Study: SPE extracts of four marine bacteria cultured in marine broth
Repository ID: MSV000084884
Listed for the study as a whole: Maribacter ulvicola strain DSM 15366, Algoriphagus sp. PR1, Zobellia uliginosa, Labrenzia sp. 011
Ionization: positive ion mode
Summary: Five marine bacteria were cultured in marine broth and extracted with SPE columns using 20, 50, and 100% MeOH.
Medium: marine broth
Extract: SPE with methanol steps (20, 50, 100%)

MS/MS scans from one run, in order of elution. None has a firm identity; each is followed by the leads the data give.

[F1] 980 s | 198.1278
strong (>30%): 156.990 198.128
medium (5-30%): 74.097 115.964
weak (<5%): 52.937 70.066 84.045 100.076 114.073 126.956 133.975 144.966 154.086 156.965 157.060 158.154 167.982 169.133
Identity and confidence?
Low-mass fragments fit 74.097 C4H12N+, 70.066 C4H8N+. Formula: undetermined. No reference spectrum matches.

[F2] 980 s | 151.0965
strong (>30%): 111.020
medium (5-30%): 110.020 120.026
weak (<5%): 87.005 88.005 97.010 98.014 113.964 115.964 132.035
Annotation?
Best ion formula, uncertain: C6H15O4+. Some main peaks are unassigned, so the spectrum may be mixed.

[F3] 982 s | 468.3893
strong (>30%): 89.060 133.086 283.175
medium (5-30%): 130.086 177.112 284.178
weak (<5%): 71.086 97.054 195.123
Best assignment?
Likely formula C24H50O7 ([M+NH4]+, ion C24H54NO7+). (p = 0.83).
Structure candidates for C24H50O7 [M+NH4]+, most likely first: Hexaethylene glycol monododecyl ether, CCCCCCCCCCCCOCCOCCOCCOCCOCCOCCO 38% | CCCCCCCCCCC(C)OCCOCCOCCOCCOCCOCCO (in silico) 5% | something else 57%
Peaks: 283.175 = C12H27O7+

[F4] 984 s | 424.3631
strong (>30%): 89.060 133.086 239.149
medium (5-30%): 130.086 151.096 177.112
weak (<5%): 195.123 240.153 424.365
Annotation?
Likely Laureth-5, CCCCCCCCCCCCOCCOCCOCCOCCOCCO or a close isomer (C22H46O6, [M+NH4]+). Class: Organooxygen compounds. (p = 0.78).
Structure candidates for C22H46O6 [M+NH4]+, most likely first: Laureth-5, CCCCCCCCCCCCOCCOCCOCCOCCOCCO 49% | CCCCCCCCCCC(C)OCCOCCOCCOCCOCCO 17% | CCCCCCCCCC(CC)OCCOCCOCCOCCOCCO 9% | CCCCCCCC(CCCC)OCCOCCOCCOCCOCCO 4% | something else 21%
Peaks: 424.365 = C22H50NO6+ precursor | 239.149 = C10H23O6+ | 151.096 = C6H15O4+

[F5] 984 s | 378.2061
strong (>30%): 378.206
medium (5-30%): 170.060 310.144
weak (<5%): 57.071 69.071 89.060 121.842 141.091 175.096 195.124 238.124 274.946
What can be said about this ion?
Best ion formula, uncertain: C24H28NO3+. (p = 0.52).
Peaks: 378.206 = C24H28NO3+ precursor | 310.144 = C19H20NO3+ (loss of C5H8) | 238.124 = C16H16NO+ | 170.060 = C11H8NO+ | 141.091 = C8H13O2+ | 69.071 = C5H9+ | 57.071 = C4H9+

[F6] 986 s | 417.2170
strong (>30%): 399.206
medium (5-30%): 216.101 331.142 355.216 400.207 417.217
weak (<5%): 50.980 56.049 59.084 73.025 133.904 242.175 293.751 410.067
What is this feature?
Best ion formula, uncertain: C26H29N2O3+. (p = 0.57).
Peaks: 417.217 = C26H29N2O3+ precursor | 399.206 = C26H27N2O2+ (loss of H2O) | 355.216 = C25H27N2+ (loss of CH2O3) | 216.101 = C13H14NO2+

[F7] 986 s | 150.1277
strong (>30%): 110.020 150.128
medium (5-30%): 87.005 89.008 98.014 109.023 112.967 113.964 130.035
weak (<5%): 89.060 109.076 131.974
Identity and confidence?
Best ion formula, uncertain: C10H16N+. The call may need more than this one scan. Some main peaks are unassigned, so the spectrum may be mixed.

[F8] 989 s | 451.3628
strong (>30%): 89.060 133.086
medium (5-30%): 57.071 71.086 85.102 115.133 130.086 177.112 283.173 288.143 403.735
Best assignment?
[M+H]+ of C24H50O7; a weak lead is Hexaethylene glycol monododecyl ether, CCCCCCCCCCCCOCCOCCOCCOCCOCCOCCO or something close to it. Class: Organooxygen compounds. (p = 0.54).
Structure candidates for C24H50O7 [M+H]+, most likely first: Hexaethylene glycol monododecyl ether, CCCCCCCCCCCCOCCOCCOCCOCCOCCOCCO 54% | something else 46%
Peaks: 85.102 = C6H13+ | 71.086 = C5H11+ | 57.071 = C4H9+

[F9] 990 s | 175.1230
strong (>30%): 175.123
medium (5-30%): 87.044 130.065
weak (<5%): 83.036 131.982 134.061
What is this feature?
Composition C11H15N2+; not identified further.

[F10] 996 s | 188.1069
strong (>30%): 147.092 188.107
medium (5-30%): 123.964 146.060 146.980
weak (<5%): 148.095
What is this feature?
Best ion formula, uncertain: C12H14NO+. The call may need more than this one scan. Some main peaks are unassigned, so the spectrum may be mixed.

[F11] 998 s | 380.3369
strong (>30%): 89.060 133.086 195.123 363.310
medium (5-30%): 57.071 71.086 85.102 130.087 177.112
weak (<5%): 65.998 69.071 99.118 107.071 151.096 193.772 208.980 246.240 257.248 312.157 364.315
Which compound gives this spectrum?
Likely 3,6,9,12-Tetraoxatetracosan-1-ol, CCCCCCCCCCCCOCCOCCOCCOCCO or a close isomer (C20H42O5, [M+NH4]+). Class: Organooxygen compounds. (p = 0.78).
Structure candidates for C20H42O5 [M+NH4]+, most likely first: 3,6,9,12-Tetraoxatetracosan-1-ol, CCCCCCCCCCCCOCCOCCOCCOCCO 78% | 2-[2-[2-[2-(5-methylundecoxy)ethoxy]ethoxy]ethoxy]ethanol, CCCCCCC(C)CCCCOCCOCCOCCOCCO 5% | something else 17%
Peaks: 363.310 = C20H43O5+ (loss of NH3) | 195.123 = C8H19O5+ | 151.096 = C6H15O4+ | 107.071 = C4H11O3+ | 85.102 = C6H13+ | 71.086 = C5H11+ | 57.071 = C4H9+

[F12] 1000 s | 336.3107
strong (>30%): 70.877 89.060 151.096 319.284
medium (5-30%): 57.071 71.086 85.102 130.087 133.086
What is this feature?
[M+NH4]+ of C18H38O4; a weak lead is Triethylene Glycol Monododecyl Ether, CCCCCCCCCCCCOCCOCCOCCO or something close to it. (p = 0.69).
Structure candidates for C18H38O4 [M+NH4]+, most likely first: Triethylene Glycol Monododecyl Ether, CCCCCCCCCCCCOCCOCCOCCO 69% | 2-[2-[2-(10-methylundecoxy)ethoxy]ethoxy]ethanol, CC(C)CCCCCCCCCOCCOCCOCCO 6% | 2-[2-[2-(3-methylundecoxy)ethoxy]ethoxy]ethanol, CCCCCCCCC(C)CCOCCOCCOCCO 5% | 2-[2-[2-(9-methylundecoxy)ethoxy]ethoxy]ethanol, CCC(C)CCCCCCCCOCCOCCOCCO 4% | 2-[2-[2-(5-methylundecoxy)ethoxy]ethoxy]ethanol, CCCCCCC(C)CCCCOCCOCCOCCO 3% | something else 13%
Peaks: 319.284 = C18H39O4+ (loss of NH3) | 151.096 = C6H15O4+ | 85.102 = C6H13+ | 71.086 = C5H11+ | 57.071 = C4H9+

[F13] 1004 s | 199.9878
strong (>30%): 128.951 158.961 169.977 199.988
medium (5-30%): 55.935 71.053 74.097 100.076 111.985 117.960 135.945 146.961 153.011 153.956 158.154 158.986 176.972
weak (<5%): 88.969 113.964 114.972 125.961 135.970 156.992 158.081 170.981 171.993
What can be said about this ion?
Reads as inorganic or metal-containing ion. (p = 0.80)

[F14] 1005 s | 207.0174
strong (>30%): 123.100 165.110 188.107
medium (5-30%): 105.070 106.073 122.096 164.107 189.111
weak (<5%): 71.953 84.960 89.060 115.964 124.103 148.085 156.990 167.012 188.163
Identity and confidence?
Formula: undetermined. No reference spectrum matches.

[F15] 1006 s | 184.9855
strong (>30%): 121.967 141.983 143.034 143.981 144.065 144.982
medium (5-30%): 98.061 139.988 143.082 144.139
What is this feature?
Formula: undetermined. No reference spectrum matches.

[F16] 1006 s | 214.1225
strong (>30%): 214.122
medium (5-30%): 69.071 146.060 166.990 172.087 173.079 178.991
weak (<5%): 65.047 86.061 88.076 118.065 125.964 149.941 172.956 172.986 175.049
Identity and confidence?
Likely formula C14H15NO ([M+H]+, ion C14H16NO+).
